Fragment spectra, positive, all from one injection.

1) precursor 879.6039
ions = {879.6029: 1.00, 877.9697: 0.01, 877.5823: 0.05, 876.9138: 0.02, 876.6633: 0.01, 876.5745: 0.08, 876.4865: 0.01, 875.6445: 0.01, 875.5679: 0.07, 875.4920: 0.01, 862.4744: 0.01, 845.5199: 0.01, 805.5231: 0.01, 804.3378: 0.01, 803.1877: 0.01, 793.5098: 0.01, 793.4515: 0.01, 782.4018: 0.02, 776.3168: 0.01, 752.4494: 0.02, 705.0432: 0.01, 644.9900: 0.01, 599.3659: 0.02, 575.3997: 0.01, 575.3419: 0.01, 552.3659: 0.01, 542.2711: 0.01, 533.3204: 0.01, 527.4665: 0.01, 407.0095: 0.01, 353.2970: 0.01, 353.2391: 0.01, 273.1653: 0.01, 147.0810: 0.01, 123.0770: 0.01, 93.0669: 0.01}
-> Tentative composition C44H88NaO15+. This ion alone may not settle the call. Retention 7.8 min.

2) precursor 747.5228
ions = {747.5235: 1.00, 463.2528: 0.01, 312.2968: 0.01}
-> Tentative composition C38H76NaO12+. A better scan would help confirm this. Retention 7.9 min.

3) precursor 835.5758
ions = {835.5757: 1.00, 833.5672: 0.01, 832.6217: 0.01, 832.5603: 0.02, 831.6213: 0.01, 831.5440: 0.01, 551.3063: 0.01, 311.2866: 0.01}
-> The ion is C42H84NaO14+. This ion alone may not settle the call. Retention 7.8 min.

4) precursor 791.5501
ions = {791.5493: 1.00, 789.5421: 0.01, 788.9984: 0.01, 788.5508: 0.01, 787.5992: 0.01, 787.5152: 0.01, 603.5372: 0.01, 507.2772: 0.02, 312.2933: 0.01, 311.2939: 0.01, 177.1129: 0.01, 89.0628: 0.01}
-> Tentative composition C41H80N2O10P+. A better scan would help confirm this. Retention 7.9 min.

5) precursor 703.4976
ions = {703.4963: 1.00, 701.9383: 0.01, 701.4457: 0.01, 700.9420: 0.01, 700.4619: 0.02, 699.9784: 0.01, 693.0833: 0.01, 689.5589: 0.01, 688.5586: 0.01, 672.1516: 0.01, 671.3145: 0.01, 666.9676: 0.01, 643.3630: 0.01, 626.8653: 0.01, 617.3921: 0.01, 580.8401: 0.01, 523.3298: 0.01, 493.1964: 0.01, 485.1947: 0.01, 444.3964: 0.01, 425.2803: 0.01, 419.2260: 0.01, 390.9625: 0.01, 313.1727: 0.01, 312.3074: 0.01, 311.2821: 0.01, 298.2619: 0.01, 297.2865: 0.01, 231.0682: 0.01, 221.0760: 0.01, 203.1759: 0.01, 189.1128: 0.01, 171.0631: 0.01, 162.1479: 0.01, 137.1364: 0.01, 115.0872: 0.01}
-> Tentative composition C36H72NaO11+. A better scan would help confirm this. Retention 7.9 min.

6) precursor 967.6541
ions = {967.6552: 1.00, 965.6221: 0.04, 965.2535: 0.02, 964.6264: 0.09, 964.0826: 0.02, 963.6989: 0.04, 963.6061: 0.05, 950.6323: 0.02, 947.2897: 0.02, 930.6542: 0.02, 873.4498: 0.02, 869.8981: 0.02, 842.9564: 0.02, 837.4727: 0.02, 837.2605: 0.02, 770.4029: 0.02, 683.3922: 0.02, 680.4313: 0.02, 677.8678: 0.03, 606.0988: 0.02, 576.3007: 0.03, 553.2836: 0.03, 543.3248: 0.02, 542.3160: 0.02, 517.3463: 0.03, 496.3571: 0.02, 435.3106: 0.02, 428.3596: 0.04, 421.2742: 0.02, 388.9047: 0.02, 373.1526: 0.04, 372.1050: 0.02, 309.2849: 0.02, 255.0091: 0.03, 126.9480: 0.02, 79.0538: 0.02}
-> Tentative composition C48H96NaO17+. This ion alone may not settle the call. Retention 7.8 min.

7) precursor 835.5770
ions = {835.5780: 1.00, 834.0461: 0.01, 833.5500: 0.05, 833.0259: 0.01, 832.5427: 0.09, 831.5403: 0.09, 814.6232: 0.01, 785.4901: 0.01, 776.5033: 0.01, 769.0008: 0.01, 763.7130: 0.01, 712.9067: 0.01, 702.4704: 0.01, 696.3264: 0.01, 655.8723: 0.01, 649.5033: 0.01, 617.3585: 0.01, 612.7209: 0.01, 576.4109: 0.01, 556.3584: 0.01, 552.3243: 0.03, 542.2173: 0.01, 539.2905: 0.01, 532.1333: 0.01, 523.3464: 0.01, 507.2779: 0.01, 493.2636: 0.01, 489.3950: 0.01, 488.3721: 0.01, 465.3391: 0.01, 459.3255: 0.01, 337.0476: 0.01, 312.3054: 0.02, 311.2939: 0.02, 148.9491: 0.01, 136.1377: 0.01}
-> Tentative composition C42H84NaO14+. This ion alone may not settle the call. Retention 7.8 min.

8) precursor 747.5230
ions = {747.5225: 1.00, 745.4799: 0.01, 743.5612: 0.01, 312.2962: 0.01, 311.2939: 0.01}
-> Tentative composition C38H76NaO12+. A better scan would help confirm this. Retention 7.9 min.

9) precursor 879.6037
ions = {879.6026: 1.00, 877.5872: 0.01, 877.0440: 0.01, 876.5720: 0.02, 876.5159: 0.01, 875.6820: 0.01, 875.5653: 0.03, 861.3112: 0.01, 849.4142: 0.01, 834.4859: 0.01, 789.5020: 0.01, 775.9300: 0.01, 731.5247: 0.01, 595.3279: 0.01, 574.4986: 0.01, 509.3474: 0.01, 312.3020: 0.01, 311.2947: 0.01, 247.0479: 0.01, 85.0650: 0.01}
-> Tentative composition C44H88NaO15+. This ion alone may not settle the call. Retention 7.8 min.

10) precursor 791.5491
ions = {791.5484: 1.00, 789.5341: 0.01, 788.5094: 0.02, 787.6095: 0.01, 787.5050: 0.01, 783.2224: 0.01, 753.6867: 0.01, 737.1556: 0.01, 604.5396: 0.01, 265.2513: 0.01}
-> The ion is C40H80NaO13+. This ion alone may not settle the call. Retention 7.9 min.

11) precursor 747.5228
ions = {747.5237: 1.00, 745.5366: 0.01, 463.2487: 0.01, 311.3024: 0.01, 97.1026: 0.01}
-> Likely formula C38H76O12 ([M+Na]+, ion C38H76NaO12+). Retention 7.9 min.

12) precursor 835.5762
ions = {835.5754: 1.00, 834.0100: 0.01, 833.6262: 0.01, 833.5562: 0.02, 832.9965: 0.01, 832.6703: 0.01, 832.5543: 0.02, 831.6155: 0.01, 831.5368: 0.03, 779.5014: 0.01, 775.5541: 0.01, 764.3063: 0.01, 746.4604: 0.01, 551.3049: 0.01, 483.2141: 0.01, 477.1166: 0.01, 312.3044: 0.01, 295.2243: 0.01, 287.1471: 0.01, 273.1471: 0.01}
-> Neutral losses: C2H4O2 to 775.5541. Tentative composition C42H84NaO14+. This ion alone may not settle the call. Retention 7.8 min.

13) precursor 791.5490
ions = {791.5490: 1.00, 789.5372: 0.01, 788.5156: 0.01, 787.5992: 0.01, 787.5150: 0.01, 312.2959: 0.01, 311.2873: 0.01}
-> The ion is C40H80NaO13+. This ion alone may not settle the call. Retention 7.9 min.

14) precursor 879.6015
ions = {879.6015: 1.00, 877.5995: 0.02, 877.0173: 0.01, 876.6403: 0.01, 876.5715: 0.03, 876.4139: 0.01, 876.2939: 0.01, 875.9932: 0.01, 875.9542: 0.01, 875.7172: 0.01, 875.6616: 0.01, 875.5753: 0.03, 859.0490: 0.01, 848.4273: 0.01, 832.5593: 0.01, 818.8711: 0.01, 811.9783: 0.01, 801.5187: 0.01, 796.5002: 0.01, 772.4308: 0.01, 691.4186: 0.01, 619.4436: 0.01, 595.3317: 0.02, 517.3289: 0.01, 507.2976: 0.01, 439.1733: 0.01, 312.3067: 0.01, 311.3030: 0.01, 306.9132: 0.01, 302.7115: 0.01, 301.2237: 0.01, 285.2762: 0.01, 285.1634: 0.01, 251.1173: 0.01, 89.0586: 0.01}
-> Tentative composition C44H88NaO15+. This ion alone may not settle the call. Retention 7.8 min.

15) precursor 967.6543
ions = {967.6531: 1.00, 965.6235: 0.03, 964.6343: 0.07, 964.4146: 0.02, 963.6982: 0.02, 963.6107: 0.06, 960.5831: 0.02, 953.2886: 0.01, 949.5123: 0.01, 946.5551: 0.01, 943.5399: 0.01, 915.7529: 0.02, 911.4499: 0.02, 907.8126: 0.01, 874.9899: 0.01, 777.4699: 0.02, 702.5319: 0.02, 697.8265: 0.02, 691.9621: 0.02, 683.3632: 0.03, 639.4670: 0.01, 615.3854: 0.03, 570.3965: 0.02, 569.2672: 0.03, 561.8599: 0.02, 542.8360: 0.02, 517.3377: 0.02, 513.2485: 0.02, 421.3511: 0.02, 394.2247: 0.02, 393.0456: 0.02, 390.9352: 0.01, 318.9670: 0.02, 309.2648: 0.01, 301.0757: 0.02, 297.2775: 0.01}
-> Tentative composition C48H96NaO17+. This ion alone may not settle the call. Retention 7.8 min.

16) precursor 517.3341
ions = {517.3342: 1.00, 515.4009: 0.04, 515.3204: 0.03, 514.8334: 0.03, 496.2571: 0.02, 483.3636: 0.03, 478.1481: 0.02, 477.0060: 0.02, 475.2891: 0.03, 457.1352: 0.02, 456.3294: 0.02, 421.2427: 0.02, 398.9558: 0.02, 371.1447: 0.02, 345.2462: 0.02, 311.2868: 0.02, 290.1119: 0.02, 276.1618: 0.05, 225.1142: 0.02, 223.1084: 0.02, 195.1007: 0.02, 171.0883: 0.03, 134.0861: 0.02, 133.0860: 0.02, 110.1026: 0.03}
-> Tentative composition C27H49O9+. A better scan would help confirm this. Retention 7.8 min.
